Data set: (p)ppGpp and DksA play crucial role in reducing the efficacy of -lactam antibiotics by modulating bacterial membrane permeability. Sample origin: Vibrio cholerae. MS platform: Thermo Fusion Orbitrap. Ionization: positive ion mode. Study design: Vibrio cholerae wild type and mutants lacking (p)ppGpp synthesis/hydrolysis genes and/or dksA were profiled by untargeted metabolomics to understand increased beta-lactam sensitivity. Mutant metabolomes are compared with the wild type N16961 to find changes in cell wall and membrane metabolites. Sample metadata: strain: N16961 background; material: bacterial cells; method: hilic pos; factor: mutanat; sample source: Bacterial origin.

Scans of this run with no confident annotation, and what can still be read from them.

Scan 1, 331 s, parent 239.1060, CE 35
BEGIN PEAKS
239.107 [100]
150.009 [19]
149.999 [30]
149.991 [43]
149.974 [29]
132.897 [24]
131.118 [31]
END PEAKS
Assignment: Composition C8H19N2O4S+; not identified further. A better scan would help confirm this.

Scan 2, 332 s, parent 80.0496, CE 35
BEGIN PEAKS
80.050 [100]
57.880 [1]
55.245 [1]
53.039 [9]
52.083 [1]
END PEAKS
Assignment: Composition C5H6N+; not identified further. A better scan would help confirm this.
Annotated peaks: m/z 53.039 C4H5+ (HCN lost); m/z 80.050 C5H6N+ precursor

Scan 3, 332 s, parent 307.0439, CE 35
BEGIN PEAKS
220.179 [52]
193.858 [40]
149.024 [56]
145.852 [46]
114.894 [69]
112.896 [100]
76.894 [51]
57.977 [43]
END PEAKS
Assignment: Reads as inorganic or metal-containing ion.

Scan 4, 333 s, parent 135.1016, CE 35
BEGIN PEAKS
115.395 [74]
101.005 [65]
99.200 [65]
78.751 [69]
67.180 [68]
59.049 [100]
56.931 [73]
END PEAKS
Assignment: Likely formula C6H14O3 ([M+H]+, ion C6H15O3+). Some main peaks are unassigned, so the spectrum may be mixed.

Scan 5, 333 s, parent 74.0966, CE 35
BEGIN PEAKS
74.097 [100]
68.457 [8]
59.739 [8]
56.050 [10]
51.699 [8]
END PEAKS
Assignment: Composition C4H12N+; not identified further. A better scan would help confirm this.

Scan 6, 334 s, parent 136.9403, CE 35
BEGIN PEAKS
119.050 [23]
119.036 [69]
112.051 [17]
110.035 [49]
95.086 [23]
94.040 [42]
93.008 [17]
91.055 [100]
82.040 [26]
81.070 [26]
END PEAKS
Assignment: No confident formula. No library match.

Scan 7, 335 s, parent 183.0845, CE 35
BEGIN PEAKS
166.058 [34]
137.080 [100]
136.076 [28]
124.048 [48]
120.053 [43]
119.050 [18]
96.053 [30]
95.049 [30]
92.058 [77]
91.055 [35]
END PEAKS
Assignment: Composition C9H12NO3+; not identified further. What was isolated is the M+1 isotope of that ion.

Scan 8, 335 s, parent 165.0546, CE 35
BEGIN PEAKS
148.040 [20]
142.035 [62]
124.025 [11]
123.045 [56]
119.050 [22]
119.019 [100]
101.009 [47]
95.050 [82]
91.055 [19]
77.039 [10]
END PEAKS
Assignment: Composition C9H9O3+; not identified further. Some main peaks are unassigned, so the spectrum may be mixed.

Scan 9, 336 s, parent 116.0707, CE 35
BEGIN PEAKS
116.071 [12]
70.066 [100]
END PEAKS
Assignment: Likely formula C5H9NO2 ([M+H]+, ion C5H10NO2+). Class: Carboxylic acids and derivatives. A better scan would help confirm this.
Annotated peaks: m/z 70.066 C4H8N+ (CH2O2 lost); m/z 116.071 C5H10NO2+ precursor
Ranked candidates for C5H9NO2 [M+H]+: Proline, O=C(O)C1CCCN1 (0.32); Allylglycine, C=CCC(N)C(=O)O (0.03); none of these (0.65)

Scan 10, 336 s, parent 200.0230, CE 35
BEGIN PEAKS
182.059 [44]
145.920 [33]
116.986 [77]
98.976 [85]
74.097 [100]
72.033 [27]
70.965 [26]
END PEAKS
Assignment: Reads as inorganic or metal-containing ion. A better scan would help confirm this.

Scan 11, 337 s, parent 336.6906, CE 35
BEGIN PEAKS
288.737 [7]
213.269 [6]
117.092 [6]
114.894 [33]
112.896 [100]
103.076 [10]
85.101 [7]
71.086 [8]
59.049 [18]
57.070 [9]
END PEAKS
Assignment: Reads as inorganic or metal-containing ion.

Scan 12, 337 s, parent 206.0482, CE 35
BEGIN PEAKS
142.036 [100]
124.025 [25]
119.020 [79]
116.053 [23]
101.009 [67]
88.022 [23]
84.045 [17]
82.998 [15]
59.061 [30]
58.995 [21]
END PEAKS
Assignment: Best ion formula, uncertain: C7H12NO4S+. This spectrum alone may not be enough to confirm it. Some main peaks are unassigned, so the spectrum may be mixed.

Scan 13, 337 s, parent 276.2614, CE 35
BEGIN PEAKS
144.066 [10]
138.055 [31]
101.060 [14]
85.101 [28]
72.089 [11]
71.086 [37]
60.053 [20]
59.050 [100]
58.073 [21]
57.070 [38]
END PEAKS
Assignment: Likely formula C16H34O3 ([M+H]+, ion C16H35O3+). What was isolated is the M+1 isotope of that ion.

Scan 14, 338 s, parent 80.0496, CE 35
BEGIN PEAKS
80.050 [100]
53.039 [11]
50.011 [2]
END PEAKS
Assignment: Composition C5H6N+; not identified further. A better scan would help confirm this.
Annotated peaks: m/z 53.039 C4H5+ (HCN lost); m/z 80.050 C5H6N+ precursor

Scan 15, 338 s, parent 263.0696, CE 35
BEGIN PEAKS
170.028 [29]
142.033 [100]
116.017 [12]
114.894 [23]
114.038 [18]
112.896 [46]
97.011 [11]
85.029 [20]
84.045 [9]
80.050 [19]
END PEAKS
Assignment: Best ion formula, uncertain: C9H15N2O5S+.
Annotated peaks: m/z 80.050 C5H6N+; m/z 84.045 C4H6NO+; m/z 85.029 C4H5O2+; m/z 97.011 C5H5S+; m/z 114.038 C5H8NS+; m/z 116.017 C4H6NOS+; m/z 142.033 C6H8NOS+; m/z 170.028 C7H8NO2S+ (C2H7NO3 lost)
Ranked candidates for C9H14N2O5S [M+H]+: O=CCCC(=O)NC(CS)C(=O)NCC(=O)O (in silico) (0.13); none of these (0.87)
